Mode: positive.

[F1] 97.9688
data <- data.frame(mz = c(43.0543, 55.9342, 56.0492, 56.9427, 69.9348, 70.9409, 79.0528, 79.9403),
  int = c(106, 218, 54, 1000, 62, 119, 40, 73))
Reads as inorganic or metal-containing ion. Confidence 0.80. Retention time: 17 s.

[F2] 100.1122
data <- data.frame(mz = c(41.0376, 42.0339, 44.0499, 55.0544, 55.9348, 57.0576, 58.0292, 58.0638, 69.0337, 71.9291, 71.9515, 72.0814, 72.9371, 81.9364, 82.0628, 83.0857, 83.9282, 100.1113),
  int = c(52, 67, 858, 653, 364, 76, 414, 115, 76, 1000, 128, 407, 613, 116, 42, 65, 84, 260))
Ion C6H14N+, likely [M+H]+ of C6H13N; structure open. Retention time: 27 s.

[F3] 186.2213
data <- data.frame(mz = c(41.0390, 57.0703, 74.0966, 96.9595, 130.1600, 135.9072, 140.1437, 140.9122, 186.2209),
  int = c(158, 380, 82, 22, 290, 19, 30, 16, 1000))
Best ion formula, uncertain: C12H28N+. This spectrum alone may not be enough to confirm it. Confidence 0.74. Retention time: 46 s.
Annotated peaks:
41.0390 C3H5+
57.0703 C4H9+
74.0966 C4H12N+
186.2209 precursor

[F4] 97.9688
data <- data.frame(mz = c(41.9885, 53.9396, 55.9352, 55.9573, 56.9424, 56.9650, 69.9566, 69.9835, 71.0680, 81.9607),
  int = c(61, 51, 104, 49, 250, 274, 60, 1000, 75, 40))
Reads as inorganic or metal-containing ion. Confidence 0.80. Retention time: 50 s.

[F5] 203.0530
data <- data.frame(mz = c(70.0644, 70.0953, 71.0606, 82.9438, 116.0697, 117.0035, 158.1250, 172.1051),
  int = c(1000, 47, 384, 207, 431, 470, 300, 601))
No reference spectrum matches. No formula scored well. Low-mass fragments fit 71.0606 C3H7N2+. Retention time: 72 s.

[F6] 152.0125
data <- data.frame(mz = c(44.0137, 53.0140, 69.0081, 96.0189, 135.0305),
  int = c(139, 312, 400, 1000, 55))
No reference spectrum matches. No formula scored well. Retention time: 116 s.

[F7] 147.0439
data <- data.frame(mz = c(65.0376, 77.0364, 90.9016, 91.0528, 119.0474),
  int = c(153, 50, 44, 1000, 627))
Best ion formula, uncertain: C9H7O2+. This spectrum alone may not be enough to confirm it. Retention time: 141 s.

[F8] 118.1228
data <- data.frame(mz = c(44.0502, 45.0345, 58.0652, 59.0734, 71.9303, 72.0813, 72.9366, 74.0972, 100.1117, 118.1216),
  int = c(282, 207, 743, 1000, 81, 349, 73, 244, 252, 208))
[M+H]+ of C6H15NO, probably N,N-Diethylethanolamine, CCN(CC)CCO. Class: Organonitrogen compounds. Confidence 0.79. Retention time: 162 s.
Annotated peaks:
44.0502 C2H6N+ loss of C4H10O
58.0652 C3H8N+ loss of C3H8O
72.0813 C4H10N+ loss of C2H6O
74.0972 C4H12N+ loss of C2H4O
100.1117 C6H14N+ loss of H2O
118.1216 precursor
Structure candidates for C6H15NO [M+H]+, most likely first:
79% N,N-Diethylethanolamine, CCN(CC)CCO
21% none of these

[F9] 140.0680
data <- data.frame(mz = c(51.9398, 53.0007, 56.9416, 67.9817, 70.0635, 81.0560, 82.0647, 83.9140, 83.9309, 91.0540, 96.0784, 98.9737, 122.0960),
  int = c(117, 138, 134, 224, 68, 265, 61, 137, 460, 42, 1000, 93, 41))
Best ion formula, uncertain: C5H11NNaO2+. This spectrum alone may not be enough to confirm it. Retention time: 164 s.

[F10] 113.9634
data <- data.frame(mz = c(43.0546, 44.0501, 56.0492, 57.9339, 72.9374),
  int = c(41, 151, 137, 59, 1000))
Reads as inorganic or metal-containing ion. Confidence 0.80. Retention time: 174 s.

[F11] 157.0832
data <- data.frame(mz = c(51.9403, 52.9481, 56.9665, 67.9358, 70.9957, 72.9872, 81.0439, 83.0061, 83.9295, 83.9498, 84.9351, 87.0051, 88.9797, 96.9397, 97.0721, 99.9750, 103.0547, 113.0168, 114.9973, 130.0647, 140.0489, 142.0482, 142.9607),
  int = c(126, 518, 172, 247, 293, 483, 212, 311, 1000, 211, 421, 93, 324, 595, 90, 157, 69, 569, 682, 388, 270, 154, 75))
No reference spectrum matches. No formula scored well. Low-mass fragments fit 81.0439 C4H5N2+. Retention time: 177 s.

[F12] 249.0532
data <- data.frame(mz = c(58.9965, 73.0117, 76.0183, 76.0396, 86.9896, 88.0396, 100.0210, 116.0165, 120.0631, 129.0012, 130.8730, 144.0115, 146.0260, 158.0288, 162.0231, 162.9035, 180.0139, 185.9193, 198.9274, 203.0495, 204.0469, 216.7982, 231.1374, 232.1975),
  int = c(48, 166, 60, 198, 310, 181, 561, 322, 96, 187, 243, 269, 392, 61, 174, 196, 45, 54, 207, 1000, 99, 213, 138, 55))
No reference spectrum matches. No formula scored well. Low-mass fragments fit 88.0396 C3H6NO2+, 76.0396 C2H6NO2+. Retention time: 178 s.

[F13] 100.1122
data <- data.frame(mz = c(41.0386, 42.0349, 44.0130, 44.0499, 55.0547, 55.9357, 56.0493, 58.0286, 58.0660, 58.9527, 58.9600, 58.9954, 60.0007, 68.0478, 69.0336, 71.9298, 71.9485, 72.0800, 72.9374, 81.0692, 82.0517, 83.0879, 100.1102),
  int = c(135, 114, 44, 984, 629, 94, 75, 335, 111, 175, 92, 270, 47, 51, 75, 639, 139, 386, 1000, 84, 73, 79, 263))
Ion C6H14N+, likely [M+H]+ of C6H13N; structure open. Retention time: 183 s.

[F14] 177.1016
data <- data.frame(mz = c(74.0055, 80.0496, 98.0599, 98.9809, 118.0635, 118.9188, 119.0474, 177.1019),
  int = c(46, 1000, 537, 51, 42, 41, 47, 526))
Best ion formula, uncertain: C10H13N2O+. This spectrum alone may not be enough to confirm it. Confidence 0.54. Retention time: 199 s.
Annotated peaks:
80.0496 C5H6N+ loss of C5H7NO
98.0599 C5H8NO+ loss of C5H5N
177.1019 precursor
Structure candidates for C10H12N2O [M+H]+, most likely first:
43% cotinine, CN1C(=O)CCC1c1cccnc1
57% none of these

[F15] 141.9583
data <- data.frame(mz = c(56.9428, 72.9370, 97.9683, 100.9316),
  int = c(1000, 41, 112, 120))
Reads as inorganic or metal-containing ion. Confidence 0.80. Retention time: 212 s.

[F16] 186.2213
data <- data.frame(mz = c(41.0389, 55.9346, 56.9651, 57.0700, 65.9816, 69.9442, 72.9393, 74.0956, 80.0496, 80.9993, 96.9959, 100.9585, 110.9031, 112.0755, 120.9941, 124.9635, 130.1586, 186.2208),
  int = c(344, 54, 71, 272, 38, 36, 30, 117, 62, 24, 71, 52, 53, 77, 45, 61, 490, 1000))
Best ion formula, uncertain: C12H28N+. This spectrum alone may not be enough to confirm it. Confidence 0.81. Retention time: 245 s.
Annotated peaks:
41.0389 C3H5+
57.0700 C4H9+
74.0956 C4H12N+
130.1586 C8H20N+ loss of C4H8
186.2208 precursor

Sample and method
Organism: Homo sapiens
Instrument: 6545 Q-TOF LC/MS
Study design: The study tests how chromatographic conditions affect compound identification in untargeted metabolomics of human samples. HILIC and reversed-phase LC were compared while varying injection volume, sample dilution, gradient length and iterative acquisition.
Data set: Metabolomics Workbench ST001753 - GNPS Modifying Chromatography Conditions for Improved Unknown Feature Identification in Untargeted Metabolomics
Tags: GNPS
